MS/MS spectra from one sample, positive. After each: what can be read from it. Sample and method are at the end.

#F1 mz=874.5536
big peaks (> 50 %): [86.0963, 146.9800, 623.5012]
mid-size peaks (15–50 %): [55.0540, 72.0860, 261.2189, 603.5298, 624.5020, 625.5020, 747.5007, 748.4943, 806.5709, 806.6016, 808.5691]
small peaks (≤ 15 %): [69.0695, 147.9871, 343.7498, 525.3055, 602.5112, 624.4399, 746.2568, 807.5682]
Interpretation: Small ions: 86.0963 C5H12N+, 69.0695 C5H9+, 55.0540 C4H7+. Possible markers: 86.0963 (leucine or isoleucine immonium). No formula scored well. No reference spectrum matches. Retention time: 20.9 min.

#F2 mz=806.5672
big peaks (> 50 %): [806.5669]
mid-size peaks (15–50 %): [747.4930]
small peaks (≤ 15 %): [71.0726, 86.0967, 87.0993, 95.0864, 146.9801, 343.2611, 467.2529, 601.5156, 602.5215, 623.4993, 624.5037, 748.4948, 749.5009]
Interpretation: Tentative composition C44H82NNaO8P+. Likely class: Glycerophospholipids. Retention time: 20.8 min.
Peak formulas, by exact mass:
- 86.0967 C5H12N+
- 95.0864 C7H11+
- 467.2529 C23H41NaO6P+
- 601.5156 C37H70NaO4+
- 747.4930 C41H73NaO8P+
- 806.5669 C44H82NNaO8P+ (precursor)

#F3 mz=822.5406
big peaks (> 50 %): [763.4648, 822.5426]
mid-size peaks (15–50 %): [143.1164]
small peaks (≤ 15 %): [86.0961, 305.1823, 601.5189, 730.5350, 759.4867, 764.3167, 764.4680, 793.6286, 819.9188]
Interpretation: Mass differences fit C3H9N to 763.4648. Small ions: 86.0961 C5H12N+. No formula scored well. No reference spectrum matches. Retention time: 20.9 min.

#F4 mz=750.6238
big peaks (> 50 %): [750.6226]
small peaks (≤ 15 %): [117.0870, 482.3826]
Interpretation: Tentative composition C45H84NO7+. This scan alone may not settle the call. Retention time: 20.6 min.
Peak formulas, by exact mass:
- 482.3826 C28H52NO5+
- 750.6226 C45H84NO7+ (precursor)

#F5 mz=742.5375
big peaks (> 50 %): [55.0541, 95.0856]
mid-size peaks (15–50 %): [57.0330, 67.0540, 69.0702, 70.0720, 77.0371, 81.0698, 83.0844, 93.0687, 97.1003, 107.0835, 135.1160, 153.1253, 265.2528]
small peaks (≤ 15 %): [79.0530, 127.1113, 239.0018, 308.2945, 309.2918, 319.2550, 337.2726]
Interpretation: Probably PA 38:4, C41H73O8P, as [M+NH4]+. Retention time: 20.5 min.
Peak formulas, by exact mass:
- 55.0541 C4H7+
- 57.0330 C3H5O+
- 67.0540 C5H7+
- 69.0702 C5H9+
- 81.0698 C6H9+
- 95.0856 C7H11+
- 97.1003 C7H13+
- 127.1113 C8H15O+
- 135.1160 C10H15+
- 265.2528 C18H33O+
- 308.2945 C20H38NO+
- 337.2726 C21H37O3+

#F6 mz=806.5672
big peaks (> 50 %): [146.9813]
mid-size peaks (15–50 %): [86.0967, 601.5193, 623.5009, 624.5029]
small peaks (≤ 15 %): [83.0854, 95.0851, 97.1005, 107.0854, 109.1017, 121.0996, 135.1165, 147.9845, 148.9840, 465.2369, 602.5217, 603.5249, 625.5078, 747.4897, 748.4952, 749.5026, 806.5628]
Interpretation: Ion C44H82NNaO8P+, likely [M+Na]+ of C44H82NO8P; structure open. Likely class: Glycerophospholipids. Retention time: 20.7 min.
Peak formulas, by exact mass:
- 86.0967 C5H12N+
- 146.9813 C2H5NaO4P+
- 601.5193 C39H69O4+
- 806.5628 C44H82NNaO8P+ (precursor)

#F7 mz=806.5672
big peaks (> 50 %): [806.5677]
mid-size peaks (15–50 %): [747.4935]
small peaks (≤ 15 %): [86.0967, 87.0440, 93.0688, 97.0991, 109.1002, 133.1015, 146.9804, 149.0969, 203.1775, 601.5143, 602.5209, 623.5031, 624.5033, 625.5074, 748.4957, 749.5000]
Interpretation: Tentative composition C44H82NNaO8P+. Likely class: Glycerophospholipids. Retention time: 20.9 min.
Peak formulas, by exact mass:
- 86.0967 C5H12N+
- 87.0440 C4H7O2+
- 133.1015 C10H13+
- 747.4935 C41H73NaO8P+
- 806.5677 C44H82NNaO8P+ (precursor)

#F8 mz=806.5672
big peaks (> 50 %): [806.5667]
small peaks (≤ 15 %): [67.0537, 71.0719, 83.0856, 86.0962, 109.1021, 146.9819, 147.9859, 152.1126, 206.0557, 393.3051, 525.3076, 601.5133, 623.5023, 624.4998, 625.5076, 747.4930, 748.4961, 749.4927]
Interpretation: Tentative composition C44H82NNaO8P+. Likely class: Glycerophospholipids. Retention time: 20.7 min.
Peak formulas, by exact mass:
- 67.0537 C5H7+
- 83.0856 C6H11+
- 86.0962 C5H12N+
- 109.1021 C8H13+
- 146.9819 C2H5NaO4P+
- 206.0557 C5H14NNaO4P+
- 747.4930 C41H73NaO8P+
- 806.5667 C44H82NNaO8P+ (precursor)

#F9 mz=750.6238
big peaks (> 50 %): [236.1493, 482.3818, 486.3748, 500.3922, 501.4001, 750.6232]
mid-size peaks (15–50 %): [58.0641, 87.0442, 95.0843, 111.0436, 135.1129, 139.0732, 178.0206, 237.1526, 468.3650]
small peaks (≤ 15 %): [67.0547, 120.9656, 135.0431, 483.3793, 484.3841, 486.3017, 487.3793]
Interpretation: Tentative composition C45H84NO7+. Retention time: 20.6 min.

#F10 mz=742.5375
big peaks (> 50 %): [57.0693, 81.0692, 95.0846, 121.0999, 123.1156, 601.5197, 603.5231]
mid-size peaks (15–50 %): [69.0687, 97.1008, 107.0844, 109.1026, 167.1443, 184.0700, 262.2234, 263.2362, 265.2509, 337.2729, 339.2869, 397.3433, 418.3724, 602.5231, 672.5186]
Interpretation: Ion formula C41H77NO8P+; adduct and structure open. Retention time: 20.5 min.

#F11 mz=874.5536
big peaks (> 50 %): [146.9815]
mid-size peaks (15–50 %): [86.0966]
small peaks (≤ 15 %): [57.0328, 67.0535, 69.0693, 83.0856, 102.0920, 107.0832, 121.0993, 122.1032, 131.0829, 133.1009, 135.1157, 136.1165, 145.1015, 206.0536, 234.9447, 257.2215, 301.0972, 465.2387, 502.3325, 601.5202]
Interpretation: Small ions: 145.1015 C11H13+, 133.1009 C10H13+, 86.0966 C5H12N+, 83.0856 C6H11+, 69.0693 C5H9+. Possible markers: 86.0966 (leucine or isoleucine immonium). No formula scored well. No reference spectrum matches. Retention time: 20.9 min.

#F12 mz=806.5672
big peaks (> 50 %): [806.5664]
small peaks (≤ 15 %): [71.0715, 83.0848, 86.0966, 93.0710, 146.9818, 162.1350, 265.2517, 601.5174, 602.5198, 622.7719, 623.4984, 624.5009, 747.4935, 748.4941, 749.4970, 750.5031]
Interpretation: Tentative composition C44H82NNaO8P+. Likely class: Glycerophospholipids. Retention time: 20.5 min.
Peak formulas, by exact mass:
- 83.0848 C6H11+
- 86.0966 C5H12N+
- 146.9818 C2H5NaO4P+
- 265.2517 C18H33O+
- 747.4935 C41H73NaO8P+
- 750.5031 C40H74NNaO8P+
- 806.5664 C44H82NNaO8P+ (precursor)

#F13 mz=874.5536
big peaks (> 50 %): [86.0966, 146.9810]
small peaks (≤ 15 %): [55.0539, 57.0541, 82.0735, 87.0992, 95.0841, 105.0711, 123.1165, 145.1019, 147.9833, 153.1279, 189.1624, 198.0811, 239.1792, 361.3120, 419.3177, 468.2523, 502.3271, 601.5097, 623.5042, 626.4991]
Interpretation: Small ions: 153.1279 C10H17O+, 123.1165 C9H15+, 86.0966 C5H12N+, 55.0539 C4H7+. No formula scored well. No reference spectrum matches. Retention time: 20.9 min.

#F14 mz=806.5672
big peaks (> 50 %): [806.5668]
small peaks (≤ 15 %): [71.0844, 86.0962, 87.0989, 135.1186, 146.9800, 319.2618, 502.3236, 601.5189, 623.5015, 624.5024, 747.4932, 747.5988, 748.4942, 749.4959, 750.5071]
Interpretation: Tentative composition C44H82NNaO8P+. Likely class: Glycerophospholipids. Retention time: 20.5 min.
Peak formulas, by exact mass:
- 86.0962 C5H12N+
- 319.2618 C19H36NaO2+
- 601.5189 C39H69O4+
- 747.4932 C41H73NaO8P+
- 806.5668 C44H82NNaO8P+ (precursor)

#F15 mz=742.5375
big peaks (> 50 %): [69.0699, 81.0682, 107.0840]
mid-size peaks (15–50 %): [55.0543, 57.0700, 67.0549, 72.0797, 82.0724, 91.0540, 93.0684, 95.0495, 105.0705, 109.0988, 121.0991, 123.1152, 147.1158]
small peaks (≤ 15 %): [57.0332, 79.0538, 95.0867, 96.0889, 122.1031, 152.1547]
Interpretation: Tentative composition C41H77NO8P+. Retention time: 20.6 min.

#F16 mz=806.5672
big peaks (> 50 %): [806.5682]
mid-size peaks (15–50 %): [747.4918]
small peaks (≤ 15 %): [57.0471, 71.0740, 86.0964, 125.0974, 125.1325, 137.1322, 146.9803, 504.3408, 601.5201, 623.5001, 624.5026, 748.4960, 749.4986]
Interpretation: Tentative composition C44H82NNaO8P+. Likely class: Glycerophospholipids. Retention time: 20.5 min.
Peak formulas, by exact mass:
- 86.0964 C5H12N+
- 125.1325 C9H17+
- 137.1322 C10H17+
- 504.3408 C24H52NNaO6P+
- 601.5201 C39H69O4+
- 747.4918 C41H73NaO8P+
- 806.5682 C44H82NNaO8P+ (precursor)

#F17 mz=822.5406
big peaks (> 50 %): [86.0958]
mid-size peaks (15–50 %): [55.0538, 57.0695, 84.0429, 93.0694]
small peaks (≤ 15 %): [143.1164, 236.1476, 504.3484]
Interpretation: Small ions: 93.0694 C7H9+, 57.0695 C4H9+, 55.0538 C4H7+. No formula scored well. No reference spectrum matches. Retention time: 20.9 min.

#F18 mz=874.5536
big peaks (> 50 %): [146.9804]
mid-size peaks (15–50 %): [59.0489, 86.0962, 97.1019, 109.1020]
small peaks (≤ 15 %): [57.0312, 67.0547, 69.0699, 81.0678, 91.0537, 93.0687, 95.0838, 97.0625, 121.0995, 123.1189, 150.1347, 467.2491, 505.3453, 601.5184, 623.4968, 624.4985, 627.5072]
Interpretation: Small ions: 91.0537 C7H7+, 86.0962 C5H12N+, 67.0547 C5H7+, 59.0489 C3H7O+. Possible markers: 86.0962 (leucine or isoleucine immonium). No formula scored well. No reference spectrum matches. Retention time: 20.7 min.

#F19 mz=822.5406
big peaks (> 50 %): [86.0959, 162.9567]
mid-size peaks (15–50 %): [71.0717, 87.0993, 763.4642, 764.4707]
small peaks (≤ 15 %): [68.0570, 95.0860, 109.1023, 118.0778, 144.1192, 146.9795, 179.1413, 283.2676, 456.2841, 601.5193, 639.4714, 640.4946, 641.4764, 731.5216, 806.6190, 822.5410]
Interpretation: Small ions: 95.0860 C7H11+, 86.0959 C5H12N+. Possible markers: 86.0959 (leucine or isoleucine immonium). No formula scored well. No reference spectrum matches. Retention time: 20.9 min.

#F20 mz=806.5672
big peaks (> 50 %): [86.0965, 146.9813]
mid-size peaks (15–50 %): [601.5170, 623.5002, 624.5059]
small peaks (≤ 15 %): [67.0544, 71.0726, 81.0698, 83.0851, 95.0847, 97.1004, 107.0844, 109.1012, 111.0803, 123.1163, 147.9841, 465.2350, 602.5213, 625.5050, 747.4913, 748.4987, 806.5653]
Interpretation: Tentative composition C44H82NNaO8P+. Likely class: Glycerophospholipids. Retention time: 20.7 min.
Peak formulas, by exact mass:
- 86.0965 C5H12N+
- 95.0847 C7H11+
- 97.1004 C7H13+
- 123.1163 C9H15+
- 146.9813 C2H5NaO4P+
- 747.4913 C41H73NaO8P+
- 806.5653 C44H82NNaO8P+ (precursor)

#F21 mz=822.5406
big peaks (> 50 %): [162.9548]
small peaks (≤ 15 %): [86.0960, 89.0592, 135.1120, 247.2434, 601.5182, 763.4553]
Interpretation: Small ions: 89.0592 C4H9O2+, 86.0960 C5H12N+. No formula scored well. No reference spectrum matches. Retention time: 20.7 min.

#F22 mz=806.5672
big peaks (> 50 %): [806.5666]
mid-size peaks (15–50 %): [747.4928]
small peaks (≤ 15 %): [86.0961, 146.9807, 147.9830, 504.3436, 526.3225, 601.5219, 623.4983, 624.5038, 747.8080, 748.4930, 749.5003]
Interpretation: Tentative composition C44H82NNaO8P+. Retention time: 20.6 min.

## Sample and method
Organism or sample type: Tolypocladium inflatum
Instrument: 6545 Q-TOF LC/MS
Study design: Prefractions and HPLC fractions from four Tolypocladium fungal species were analysed by LC-MS and molecular networking to find peptaibols and related peptides such as tolypocladamide. The runs include methanol blanks and successive fractionation steps of T. inflatum.
Preparation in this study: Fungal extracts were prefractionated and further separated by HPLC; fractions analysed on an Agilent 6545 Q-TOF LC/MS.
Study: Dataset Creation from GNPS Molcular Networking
